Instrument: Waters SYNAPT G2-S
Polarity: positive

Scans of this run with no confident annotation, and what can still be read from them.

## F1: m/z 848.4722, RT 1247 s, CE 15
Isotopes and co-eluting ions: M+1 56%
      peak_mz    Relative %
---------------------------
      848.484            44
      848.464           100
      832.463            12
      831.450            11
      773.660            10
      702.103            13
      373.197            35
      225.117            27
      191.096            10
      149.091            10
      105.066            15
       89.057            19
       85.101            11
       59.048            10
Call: Precursor loses NH3 to 831.450.

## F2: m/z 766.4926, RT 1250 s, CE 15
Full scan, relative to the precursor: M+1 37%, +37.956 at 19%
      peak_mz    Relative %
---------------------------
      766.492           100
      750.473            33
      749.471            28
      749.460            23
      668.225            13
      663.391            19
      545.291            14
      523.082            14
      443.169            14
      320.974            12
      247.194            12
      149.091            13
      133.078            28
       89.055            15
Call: Precursor loses NH3 to 749.471, NH3 to 749.460.

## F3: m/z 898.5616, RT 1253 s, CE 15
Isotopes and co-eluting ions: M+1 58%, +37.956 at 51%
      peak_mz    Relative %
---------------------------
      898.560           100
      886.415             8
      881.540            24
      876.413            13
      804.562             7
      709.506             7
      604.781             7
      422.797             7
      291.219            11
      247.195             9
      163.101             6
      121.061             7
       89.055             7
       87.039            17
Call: Precursor loses NH3 to 881.540.

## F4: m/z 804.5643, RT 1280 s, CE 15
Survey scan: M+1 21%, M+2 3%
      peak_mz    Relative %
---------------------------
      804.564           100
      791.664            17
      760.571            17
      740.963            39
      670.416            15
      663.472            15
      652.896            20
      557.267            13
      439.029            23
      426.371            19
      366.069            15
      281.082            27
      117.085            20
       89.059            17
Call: Precursor loses CO2 to 760.571.

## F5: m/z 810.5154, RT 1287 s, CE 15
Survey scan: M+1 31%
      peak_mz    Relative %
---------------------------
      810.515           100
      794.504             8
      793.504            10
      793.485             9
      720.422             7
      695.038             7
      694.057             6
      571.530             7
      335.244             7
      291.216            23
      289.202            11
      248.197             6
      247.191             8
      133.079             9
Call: Precursor loses NH3 to 793.485.

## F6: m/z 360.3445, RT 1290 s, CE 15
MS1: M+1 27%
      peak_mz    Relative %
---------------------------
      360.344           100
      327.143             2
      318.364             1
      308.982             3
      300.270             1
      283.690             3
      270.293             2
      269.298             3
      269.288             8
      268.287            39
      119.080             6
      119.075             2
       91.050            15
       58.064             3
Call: Unassigned.

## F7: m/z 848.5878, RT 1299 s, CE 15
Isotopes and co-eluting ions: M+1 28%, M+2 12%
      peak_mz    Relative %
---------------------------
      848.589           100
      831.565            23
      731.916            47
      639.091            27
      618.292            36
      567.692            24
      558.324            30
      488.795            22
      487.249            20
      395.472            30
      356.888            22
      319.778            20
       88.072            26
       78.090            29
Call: Precursor loses NH3 to 831.565.

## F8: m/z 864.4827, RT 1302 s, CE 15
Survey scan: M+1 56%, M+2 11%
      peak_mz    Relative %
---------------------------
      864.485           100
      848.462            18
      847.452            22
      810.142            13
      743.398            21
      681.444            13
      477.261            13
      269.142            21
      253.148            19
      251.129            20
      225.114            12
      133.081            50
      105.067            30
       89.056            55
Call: Precursor loses NH3 to 847.452.

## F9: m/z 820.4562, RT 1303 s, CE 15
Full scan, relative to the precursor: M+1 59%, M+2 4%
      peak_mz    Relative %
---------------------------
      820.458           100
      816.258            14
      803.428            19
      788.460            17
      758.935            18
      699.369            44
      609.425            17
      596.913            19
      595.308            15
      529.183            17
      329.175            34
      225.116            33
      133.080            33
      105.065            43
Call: Precursor loses NH3 to 803.428.

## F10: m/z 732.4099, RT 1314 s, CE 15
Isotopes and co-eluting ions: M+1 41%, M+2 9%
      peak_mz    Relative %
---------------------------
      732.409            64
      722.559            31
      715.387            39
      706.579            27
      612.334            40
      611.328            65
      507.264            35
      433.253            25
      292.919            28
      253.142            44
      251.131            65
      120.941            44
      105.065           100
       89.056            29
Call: Precursor loses NH3 to 715.387.

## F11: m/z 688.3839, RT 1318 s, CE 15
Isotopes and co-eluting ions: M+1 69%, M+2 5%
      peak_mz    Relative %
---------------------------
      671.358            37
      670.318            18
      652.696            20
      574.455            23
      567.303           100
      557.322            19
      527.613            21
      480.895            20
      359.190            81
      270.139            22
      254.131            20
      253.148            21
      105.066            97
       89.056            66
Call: Precursor loses NH3 to 671.358. Formula candidates: C29H58N3O15+ (score 0.09, explains 60%).

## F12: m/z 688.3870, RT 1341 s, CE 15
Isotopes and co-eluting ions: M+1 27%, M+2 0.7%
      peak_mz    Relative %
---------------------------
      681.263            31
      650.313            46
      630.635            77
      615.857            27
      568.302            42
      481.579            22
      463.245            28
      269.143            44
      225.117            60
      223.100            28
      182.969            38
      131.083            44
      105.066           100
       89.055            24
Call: Unknown.

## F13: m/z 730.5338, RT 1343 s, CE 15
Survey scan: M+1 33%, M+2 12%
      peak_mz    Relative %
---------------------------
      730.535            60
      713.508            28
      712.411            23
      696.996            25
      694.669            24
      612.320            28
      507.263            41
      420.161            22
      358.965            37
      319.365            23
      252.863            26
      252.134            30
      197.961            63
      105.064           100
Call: Precursor loses NH3 to 713.508.

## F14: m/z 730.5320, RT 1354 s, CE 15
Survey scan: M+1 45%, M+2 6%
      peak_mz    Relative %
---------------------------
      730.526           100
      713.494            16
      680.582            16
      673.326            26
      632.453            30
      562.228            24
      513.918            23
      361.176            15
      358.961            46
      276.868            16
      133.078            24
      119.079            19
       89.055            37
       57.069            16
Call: Unknown.

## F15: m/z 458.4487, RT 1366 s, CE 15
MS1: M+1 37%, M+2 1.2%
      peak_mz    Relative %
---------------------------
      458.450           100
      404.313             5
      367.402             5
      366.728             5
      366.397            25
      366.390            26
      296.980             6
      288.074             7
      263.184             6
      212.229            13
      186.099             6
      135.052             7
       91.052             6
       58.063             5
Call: Unassigned.

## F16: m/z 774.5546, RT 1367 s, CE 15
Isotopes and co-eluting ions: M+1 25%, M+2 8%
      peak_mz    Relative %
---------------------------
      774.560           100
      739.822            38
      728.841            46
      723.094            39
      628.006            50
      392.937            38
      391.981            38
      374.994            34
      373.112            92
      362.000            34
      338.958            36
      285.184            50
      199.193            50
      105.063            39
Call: No annotation.

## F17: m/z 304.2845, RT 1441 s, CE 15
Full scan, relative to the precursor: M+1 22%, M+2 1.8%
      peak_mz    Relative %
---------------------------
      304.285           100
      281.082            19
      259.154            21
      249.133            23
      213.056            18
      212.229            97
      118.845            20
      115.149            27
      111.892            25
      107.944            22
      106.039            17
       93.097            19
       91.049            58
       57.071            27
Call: Unknown.

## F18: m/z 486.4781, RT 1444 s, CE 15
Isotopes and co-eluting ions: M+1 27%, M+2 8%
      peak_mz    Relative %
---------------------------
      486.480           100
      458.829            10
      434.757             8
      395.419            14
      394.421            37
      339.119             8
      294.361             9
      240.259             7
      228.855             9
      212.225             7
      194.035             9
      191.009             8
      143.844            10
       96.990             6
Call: No confident match or formula.
